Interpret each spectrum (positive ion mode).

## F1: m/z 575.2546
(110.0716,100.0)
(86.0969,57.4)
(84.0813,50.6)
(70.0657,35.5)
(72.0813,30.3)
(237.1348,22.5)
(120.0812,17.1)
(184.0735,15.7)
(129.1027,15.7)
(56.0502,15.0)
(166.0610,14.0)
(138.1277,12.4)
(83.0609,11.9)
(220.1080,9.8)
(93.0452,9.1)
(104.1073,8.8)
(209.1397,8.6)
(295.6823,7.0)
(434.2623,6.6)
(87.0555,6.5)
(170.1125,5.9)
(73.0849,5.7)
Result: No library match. No confident formula. Fragments with one fitting formula: 138.1277 C9H16N+, 129.1027 C6H13N2O+, 120.0812 C8H10N+, 104.1073 C5H14NO+, 93.0452 C5H5N2+, 87.0555 C3H7N2O+, 86.0969 C5H12N+, 84.0813 C5H10N+, 83.0609 C4H7N2+, 72.0813 C4H10N+, 70.0657 C4H8N+, 56.0502 C3H6N+. Observed at 2.5 min.

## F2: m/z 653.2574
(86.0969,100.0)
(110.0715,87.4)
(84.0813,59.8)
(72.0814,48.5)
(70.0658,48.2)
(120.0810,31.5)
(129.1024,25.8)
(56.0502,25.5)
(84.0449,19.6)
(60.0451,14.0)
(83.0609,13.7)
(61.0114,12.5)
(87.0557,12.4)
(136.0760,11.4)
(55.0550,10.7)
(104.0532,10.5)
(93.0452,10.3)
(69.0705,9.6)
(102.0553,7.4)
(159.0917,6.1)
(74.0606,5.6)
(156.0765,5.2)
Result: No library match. No confident formula. Fragments with one fitting formula: 159.0917 C10H11N2+, 156.0765 C6H10N3O2+, 120.0810 C8H10N+, 110.0715 C5H8N3+, 102.0553 C4H8NO2+, 93.0452 C5H5N2+, 87.0557 C3H7N2O+, 86.0969 C5H12N+, 84.0813 C5H10N+, 84.0449 C4H6NO+, 83.0609 C4H7N2+, 74.0606 C3H8NO+, 72.0814 C4H10N+, 70.0658 C4H8N+, 69.0705 C5H9+, 60.0451 C2H6NO+, 56.0502 C3H6N+, 55.0550 C4H7+. Observed at 2.6 min.

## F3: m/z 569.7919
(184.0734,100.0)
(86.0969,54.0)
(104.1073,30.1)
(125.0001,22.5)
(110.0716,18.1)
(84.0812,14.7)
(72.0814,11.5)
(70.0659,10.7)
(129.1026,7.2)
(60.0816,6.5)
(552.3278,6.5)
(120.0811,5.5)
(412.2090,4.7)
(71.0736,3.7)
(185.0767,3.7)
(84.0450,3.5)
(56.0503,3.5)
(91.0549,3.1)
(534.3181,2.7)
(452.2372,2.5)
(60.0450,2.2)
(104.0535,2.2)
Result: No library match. No confident formula. Fragments with one fitting formula: 120.0811 C8H10N+, 104.1073 C5H14NO+, 86.0969 C5H12N+, 84.0812 C5H10N+, 72.0814 C4H10N+, 70.0659 C4H8N+, 60.0816 C3H10N+. Observed at 2.5 min.

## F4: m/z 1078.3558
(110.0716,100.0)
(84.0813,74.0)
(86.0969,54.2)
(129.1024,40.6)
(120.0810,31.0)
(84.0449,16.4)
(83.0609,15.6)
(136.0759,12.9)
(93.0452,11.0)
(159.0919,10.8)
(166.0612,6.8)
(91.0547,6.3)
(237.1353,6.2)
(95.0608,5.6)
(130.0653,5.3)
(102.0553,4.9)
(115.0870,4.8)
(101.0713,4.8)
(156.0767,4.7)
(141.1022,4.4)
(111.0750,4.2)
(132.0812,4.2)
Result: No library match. No confident formula. Fragments with one fitting formula: 159.0919 C10H11N2+, 130.0653 C9H8N+, 120.0810 C8H10N+, 110.0716 C5H8N3+, 95.0608 C5H7N2+, 93.0452 C5H5N2+, 91.0547 C7H7+, 86.0969 C5H12N+, 84.0813 C5H10N+, 84.0449 C4H6NO+, 83.0609 C4H7N2+. Observed at 2.6 min.

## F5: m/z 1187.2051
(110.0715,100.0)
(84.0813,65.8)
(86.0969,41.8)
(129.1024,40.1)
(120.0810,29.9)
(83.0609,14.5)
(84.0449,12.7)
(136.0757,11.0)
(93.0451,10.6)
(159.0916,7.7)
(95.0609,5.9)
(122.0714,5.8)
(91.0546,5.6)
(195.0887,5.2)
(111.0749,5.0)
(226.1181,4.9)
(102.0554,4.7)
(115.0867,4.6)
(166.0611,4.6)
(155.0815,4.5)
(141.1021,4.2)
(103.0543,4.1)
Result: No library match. No confident formula. Fragments with one fitting formula: 159.0916 C10H11N2+, 122.0714 C6H8N3+, 120.0810 C8H10N+, 110.0715 C5H8N3+, 95.0609 C5H7N2+, 93.0451 C5H5N2+, 91.0546 C7H7+, 86.0969 C5H12N+, 84.0813 C5H10N+, 84.0449 C4H6NO+, 83.0609 C4H7N2+. Observed at 2.5 min.

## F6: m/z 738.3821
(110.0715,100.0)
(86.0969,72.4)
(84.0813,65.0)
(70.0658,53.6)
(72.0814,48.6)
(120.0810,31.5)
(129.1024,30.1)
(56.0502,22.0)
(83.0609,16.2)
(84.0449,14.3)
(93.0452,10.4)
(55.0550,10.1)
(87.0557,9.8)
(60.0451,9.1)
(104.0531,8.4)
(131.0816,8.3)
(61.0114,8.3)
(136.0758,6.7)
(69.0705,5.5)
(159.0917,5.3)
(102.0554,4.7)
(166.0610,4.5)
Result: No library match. No confident formula. Fragments with one fitting formula: 159.0917 C10H11N2+, 131.0816 C5H11N2O2+, 120.0810 C8H10N+, 110.0715 C5H8N3+, 93.0452 C5H5N2+, 87.0557 C3H7N2O+, 86.0969 C5H12N+, 84.0813 C5H10N+, 84.0449 C4H6NO+, 83.0609 C4H7N2+, 72.0814 C4H10N+, 70.0658 C4H8N+, 69.0705 C5H9+, 60.0451 C2H6NO+, 56.0502 C3H6N+, 55.0550 C4H7+. Observed at 2.5 min.

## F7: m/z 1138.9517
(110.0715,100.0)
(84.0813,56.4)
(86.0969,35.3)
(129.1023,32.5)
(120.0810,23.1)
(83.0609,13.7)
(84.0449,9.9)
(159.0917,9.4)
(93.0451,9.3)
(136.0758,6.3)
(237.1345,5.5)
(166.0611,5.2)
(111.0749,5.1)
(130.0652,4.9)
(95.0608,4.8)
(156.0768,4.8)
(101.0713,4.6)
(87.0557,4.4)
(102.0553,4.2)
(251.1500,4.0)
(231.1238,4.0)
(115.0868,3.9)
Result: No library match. No confident formula. Fragments with one fitting formula: 159.0917 C10H11N2+, 120.0810 C8H10N+, 110.0715 C5H8N3+, 93.0451 C5H5N2+, 86.0969 C5H12N+, 84.0813 C5H10N+, 84.0449 C4H6NO+, 83.0609 C4H7N2+. Observed at 2.5 min.

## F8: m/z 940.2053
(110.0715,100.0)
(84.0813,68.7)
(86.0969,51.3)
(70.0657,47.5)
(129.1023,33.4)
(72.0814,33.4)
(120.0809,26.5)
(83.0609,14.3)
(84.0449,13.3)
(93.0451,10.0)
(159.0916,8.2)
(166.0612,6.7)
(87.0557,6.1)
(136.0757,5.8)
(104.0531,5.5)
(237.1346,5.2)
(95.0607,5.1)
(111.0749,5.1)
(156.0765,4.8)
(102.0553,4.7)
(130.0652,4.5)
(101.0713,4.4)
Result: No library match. No confident formula. Fragments with one fitting formula: 159.0916 C10H11N2+, 120.0809 C8H10N+, 110.0715 C5H8N3+, 95.0607 C5H7N2+, 93.0451 C5H5N2+, 87.0557 C3H7N2O+, 86.0969 C5H12N+, 84.0813 C5H10N+, 84.0449 C4H6NO+, 83.0609 C4H7N2+, 72.0814 C4H10N+, 70.0657 C4H8N+. Observed at 2.5 min.

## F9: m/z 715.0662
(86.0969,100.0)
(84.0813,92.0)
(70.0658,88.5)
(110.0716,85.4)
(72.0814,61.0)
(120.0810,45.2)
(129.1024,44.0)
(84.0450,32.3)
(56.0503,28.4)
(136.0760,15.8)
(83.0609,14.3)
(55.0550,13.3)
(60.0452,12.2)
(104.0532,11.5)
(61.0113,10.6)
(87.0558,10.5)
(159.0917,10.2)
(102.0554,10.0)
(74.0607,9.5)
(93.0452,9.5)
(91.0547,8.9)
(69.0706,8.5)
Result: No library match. No confident formula. Fragments with one fitting formula: 159.0917 C10H11N2+, 120.0810 C8H10N+, 110.0716 C5H8N3+, 102.0554 C4H8NO2+, 93.0452 C5H5N2+, 91.0547 C7H7+, 87.0558 C3H7N2O+, 86.0969 C5H12N+, 84.0813 C5H10N+, 84.0450 C4H6NO+, 83.0609 C4H7N2+, 74.0607 C3H8NO+, 72.0814 C4H10N+, 70.0658 C4H8N+, 69.0706 C5H9+, 60.0452 C2H6NO+, 56.0503 C3H6N+, 55.0550 C4H7+. Observed at 2.7 min.

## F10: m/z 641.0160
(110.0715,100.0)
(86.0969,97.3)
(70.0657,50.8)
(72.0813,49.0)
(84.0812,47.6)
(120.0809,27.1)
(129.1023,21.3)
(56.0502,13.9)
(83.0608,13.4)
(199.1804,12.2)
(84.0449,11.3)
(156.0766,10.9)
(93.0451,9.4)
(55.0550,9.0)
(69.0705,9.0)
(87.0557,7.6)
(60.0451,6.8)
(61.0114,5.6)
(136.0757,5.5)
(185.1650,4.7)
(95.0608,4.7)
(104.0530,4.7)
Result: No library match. No confident formula. Fragments with one fitting formula: 156.0766 C6H10N3O2+, 120.0809 C8H10N+, 110.0715 C5H8N3+, 93.0451 C5H5N2+, 87.0557 C3H7N2O+, 86.0969 C5H12N+, 84.0812 C5H10N+, 84.0449 C4H6NO+, 83.0608 C4H7N2+, 72.0813 C4H10N+, 70.0657 C4H8N+, 69.0705 C5H9+, 60.0451 C2H6NO+, 56.0502 C3H6N+, 55.0550 C4H7+. Observed at 2.5 min.

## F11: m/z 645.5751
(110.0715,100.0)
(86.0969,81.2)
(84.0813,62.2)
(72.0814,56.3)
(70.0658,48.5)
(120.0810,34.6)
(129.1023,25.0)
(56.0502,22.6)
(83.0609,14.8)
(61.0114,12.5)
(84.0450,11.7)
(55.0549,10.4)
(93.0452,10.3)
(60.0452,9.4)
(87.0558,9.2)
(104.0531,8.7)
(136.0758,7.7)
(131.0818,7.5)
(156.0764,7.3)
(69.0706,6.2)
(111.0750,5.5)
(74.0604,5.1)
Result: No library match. No confident formula. Fragments with one fitting formula: 156.0764 C6H10N3O2+, 131.0818 C5H11N2O2+, 120.0810 C8H10N+, 110.0715 C5H8N3+, 93.0452 C5H5N2+, 87.0558 C3H7N2O+, 86.0969 C5H12N+, 84.0813 C5H10N+, 84.0450 C4H6NO+, 83.0609 C4H7N2+, 74.0604 C3H8NO+, 72.0814 C4H10N+, 70.0658 C4H8N+, 69.0706 C5H9+, 60.0452 C2H6NO+, 56.0502 C3H6N+, 55.0549 C4H7+. Observed at 2.5 min.

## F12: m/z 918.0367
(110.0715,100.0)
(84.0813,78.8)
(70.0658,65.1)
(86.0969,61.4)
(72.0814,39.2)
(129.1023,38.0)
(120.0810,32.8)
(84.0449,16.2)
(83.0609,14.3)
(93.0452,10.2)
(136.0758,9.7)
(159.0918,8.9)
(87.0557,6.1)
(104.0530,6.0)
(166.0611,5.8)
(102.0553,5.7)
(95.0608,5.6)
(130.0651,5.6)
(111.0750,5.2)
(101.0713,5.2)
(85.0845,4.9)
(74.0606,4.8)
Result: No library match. No confident formula. Fragments with one fitting formula: 159.0918 C10H11N2+, 130.0651 C9H8N+, 120.0810 C8H10N+, 110.0715 C5H8N3+, 102.0553 C4H8NO2+, 101.0713 C4H9N2O+, 95.0608 C5H7N2+, 93.0452 C5H5N2+, 87.0557 C3H7N2O+, 86.0969 C5H12N+, 84.0813 C5H10N+, 84.0449 C4H6NO+, 83.0609 C4H7N2+, 72.0814 C4H10N+, 70.0658 C4H8N+. Observed at 2.5 min.

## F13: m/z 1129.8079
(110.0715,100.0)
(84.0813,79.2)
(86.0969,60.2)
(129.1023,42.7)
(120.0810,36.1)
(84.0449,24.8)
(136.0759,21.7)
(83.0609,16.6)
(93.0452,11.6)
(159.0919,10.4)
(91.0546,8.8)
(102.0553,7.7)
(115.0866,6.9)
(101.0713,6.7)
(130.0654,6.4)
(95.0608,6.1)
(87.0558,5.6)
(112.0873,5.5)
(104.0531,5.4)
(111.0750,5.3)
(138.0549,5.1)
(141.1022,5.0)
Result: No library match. No confident formula. Fragments with one fitting formula: 159.0919 C10H11N2+, 130.0654 C9H8N+, 120.0810 C8H10N+, 115.0866 C5H11N2O+, 110.0715 C5H8N3+, 102.0553 C4H8NO2+, 101.0713 C4H9N2O+, 95.0608 C5H7N2+, 93.0452 C5H5N2+, 91.0546 C7H7+, 87.0558 C3H7N2O+, 86.0969 C5H12N+, 84.0813 C5H10N+, 84.0449 C4H6NO+, 83.0609 C4H7N2+. Observed at 2.5 min.

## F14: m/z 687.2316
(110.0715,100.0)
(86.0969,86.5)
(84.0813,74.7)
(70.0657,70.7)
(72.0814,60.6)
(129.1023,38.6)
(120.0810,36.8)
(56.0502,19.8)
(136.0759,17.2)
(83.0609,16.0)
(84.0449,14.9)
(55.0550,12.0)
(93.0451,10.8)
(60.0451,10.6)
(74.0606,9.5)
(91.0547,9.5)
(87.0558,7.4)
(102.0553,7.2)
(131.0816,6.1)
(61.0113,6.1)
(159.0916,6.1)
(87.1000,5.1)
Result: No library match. No confident formula. Fragments with one fitting formula: 159.0916 C10H11N2+, 131.0816 C5H11N2O2+, 120.0810 C8H10N+, 110.0715 C5H8N3+, 102.0553 C4H8NO2+, 93.0451 C5H5N2+, 91.0547 C7H7+, 87.0558 C3H7N2O+, 86.0969 C5H12N+, 84.0813 C5H10N+, 84.0449 C4H6NO+, 83.0609 C4H7N2+, 74.0606 C3H8NO+, 72.0814 C4H10N+, 70.0657 C4H8N+, 60.0451 C2H6NO+, 56.0502 C3H6N+, 55.0550 C4H7+. Observed at 2.5 min.

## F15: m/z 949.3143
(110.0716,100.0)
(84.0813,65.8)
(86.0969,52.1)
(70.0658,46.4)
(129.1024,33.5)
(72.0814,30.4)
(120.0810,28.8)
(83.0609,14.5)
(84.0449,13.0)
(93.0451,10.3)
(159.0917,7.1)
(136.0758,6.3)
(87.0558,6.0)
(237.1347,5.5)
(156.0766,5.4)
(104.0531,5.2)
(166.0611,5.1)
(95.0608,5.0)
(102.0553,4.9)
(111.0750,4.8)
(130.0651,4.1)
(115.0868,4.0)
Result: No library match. No confident formula. Fragments with one fitting formula: 159.0917 C10H11N2+, 156.0766 C6H10N3O2+, 120.0810 C8H10N+, 110.0716 C5H8N3+, 95.0608 C5H7N2+, 93.0451 C5H5N2+, 87.0558 C3H7N2O+, 86.0969 C5H12N+, 84.0813 C5H10N+, 84.0449 C4H6NO+, 83.0609 C4H7N2+, 72.0814 C4H10N+, 70.0658 C4H8N+. Observed at 2.5 min.

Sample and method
Sample origin: Golden Syrian hamster
Instrument: Q Exactive Plus
Sample metadata: method: C8 column, positive mode, Q Exactive Plus; treatment: antibiotics; health: infected with Leishmania donovani; material: spleen
Project: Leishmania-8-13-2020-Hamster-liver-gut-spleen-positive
